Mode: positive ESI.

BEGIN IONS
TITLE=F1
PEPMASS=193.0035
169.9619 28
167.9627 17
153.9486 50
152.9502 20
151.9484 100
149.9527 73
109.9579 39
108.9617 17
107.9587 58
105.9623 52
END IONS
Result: Likely inorganic or metal-containing ion. RT 14 s.

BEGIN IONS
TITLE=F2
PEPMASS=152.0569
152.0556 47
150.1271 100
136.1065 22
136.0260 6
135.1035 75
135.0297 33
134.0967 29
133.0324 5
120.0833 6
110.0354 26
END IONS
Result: The ion is C5H6N5O+. Much of the strong signal is not assigned to this ion. RT 19 s.

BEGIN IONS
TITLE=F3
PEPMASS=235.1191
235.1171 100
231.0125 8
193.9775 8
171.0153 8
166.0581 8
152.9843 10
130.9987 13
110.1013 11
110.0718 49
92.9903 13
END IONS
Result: Best ion formula, uncertain: C11H15N4O2+. This scan alone may not settle the call. RT 19 s.

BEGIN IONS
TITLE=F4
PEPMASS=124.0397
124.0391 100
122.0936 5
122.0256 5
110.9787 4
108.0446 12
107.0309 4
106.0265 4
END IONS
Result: Best ion formula, uncertain: C6H6NO2+. RT 22 s.

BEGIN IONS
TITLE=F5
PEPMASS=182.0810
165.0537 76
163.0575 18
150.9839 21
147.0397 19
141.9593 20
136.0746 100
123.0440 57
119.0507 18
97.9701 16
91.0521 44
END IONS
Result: [M+H]+ of C9H11NO3; best candidate, uncertain: Tyrosine, NC(Cc1ccc(O)cc1)C(=O)O. RT 28 s.
Assigned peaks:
- 119.0507 C8H7O+ loss of CH5NO2
- 123.0440 C7H7O2+ loss of C2H5NO
- 136.0746 C8H10NO+ loss of CH2O2
- 165.0537 C9H9O3+ loss of NH3
Chance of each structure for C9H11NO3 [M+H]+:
- Tyrosine, NC(Cc1ccc(O)cc1)C(=O)O: 56%
- o-Tyrosine, NC(Cc1ccccc1O)C(=O)O: 4%
- other: 40%

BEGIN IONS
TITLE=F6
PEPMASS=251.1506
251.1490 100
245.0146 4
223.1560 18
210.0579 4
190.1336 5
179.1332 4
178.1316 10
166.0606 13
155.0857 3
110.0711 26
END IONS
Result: Likely formula C12H18N4O2 ([M+H]+, ion C12H19N4O2+). This scan alone may not settle the call. RT 35 s.
Assigned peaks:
- 110.0711 C5H8N3+ loss of C7H11NO2
- 166.0606 C7H8N3O2+ loss of C5H11N
- 178.1316 C10H16N3+ loss of C2H3NO2
- 190.1336 C11H16N3+ loss of CH3NO2
- 223.1560 C11H19N4O+ loss of CO
- 251.1490 precursor

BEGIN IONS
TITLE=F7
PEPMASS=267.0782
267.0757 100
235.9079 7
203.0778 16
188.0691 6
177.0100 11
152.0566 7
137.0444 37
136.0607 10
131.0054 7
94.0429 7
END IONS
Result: Best ion formula, uncertain: C10H16N2NaO3S+. This scan alone may not settle the call. RT 35 s.
Assigned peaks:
- 203.0778 C9H12N2NaO2+ loss of CH4OS
- 267.0757 precursor
Chance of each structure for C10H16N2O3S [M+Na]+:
- Cyclo(L-Pro-OMet), C[S+]([O-])CCC1NC(=O)C2CCCN2C1=O: 22%
- other: 78%

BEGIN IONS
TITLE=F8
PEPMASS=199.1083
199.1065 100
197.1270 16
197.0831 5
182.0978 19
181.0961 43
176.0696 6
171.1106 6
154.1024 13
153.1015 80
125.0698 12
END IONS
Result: Likely formula C9H14N2O3 ([M+H]+, ion C9H15N2O3+). RT 38 s.
Assigned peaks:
- 125.0698 C6H9N2O+ loss of C3H6O2
- 153.1015 C8H13N2O+ loss of CH2O2
- 171.1106 C8H15N2O2+ loss of CO
- 181.0961 C9H13N2O2+ loss of H2O
- 199.1065 precursor

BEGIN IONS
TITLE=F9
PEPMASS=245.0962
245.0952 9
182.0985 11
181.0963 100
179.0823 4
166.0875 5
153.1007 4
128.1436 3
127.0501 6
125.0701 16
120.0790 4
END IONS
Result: [M+H]+ of C10H16N2O3S; a weak lead is Cyclo(L-Pro-OMet), C[S+]([O-])CCC1NC(=O)C2CCCN2C1=O or something close to it. Likely class: Carboxylic acids and derivatives. RT 42 s.
Assigned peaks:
- 120.0790 C8H10N+ loss of C2H7NO3S
- 125.0701 C6H9N2O+ loss of C4H8O2S
- 127.0501 C5H7N2O2+ loss of C5H10OS
- 181.0963 C9H13N2O2+ loss of CH4OS
- 245.0952 precursor
Chance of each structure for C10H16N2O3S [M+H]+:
- Cyclo(L-Pro-OMet), C[S+]([O-])CCC1NC(=O)C2CCCN2C1=O: 59%
- other: 41%

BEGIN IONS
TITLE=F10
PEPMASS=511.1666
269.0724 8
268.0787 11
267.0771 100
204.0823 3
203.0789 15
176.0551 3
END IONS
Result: Best ion formula, uncertain: C20H32N4NaO6S2+. Likely class: Carboxylic acids and derivatives. RT 42 s.

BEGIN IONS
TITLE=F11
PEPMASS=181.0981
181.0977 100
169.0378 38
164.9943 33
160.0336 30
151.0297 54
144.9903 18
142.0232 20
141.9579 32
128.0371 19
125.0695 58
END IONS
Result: Best ion formula, uncertain: C9H13N2O2+. This scan alone may not settle the call. Much of the strong signal is not assigned to this ion. RT 43 s.

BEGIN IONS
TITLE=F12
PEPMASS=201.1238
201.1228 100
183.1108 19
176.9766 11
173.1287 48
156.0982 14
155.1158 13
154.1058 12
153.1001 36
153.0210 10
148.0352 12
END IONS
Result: Best ion formula, uncertain: C9H17N2O3+. This scan alone may not settle the call. RT 49 s.

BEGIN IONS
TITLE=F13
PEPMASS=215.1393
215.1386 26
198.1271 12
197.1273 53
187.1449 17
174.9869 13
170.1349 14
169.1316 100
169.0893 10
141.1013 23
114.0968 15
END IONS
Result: Likely formula C10H18N2O3 ([M+H]+, ion C10H19N2O3+). RT 53 s.
Assigned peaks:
- 141.1013 C7H13N2O+ loss of C3H6O2
- 169.1316 C9H17N2O+ loss of CH2O2
- 187.1449 C9H19N2O2+ loss of CO
- 197.1273 C10H17N2O2+ loss of H2O
- 215.1386 precursor

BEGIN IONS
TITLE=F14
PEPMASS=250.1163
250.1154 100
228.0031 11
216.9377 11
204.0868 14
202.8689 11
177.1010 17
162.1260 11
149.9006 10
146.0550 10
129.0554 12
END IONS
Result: The ion is C10H17N3NaO3+. Another ion of the same compound would help confirm this. RT 53 s.

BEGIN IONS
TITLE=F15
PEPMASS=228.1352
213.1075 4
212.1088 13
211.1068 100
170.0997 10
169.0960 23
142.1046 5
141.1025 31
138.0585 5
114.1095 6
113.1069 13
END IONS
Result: Likely formula C10H17N3O3 ([M+H]+, ion C10H18N3O3+). Likely class: Carboxylic acids and derivatives. This scan alone may not settle the call. RT 55 s.
Assigned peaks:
- 113.1069 C6H13N2+ loss of C4H5NO3
- 141.1025 C7H13N2O+ loss of C3H5NO2
- 169.0960 C8H13N2O2+ loss of C2H5NO
- 211.1068 C10H15N2O3+ loss of NH3
Chance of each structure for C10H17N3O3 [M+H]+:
- Cordycedipeptide A, CCC(C)C1NC(=O)C(CC(N)=O)NC1=O: 35%
- CC(C)CC1NC(=O)C(CC(N)=O)NC1=O: 18%
- other: 47%

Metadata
Source given for the study: mixed oral bacterial isolates
MS platform: maXis
Preparation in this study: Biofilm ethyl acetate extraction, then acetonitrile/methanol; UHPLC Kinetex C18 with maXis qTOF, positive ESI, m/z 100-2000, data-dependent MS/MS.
Material: biofilm extract
Title: LCMS data from oral isolates during in vitro metabolism of sugar and lactate
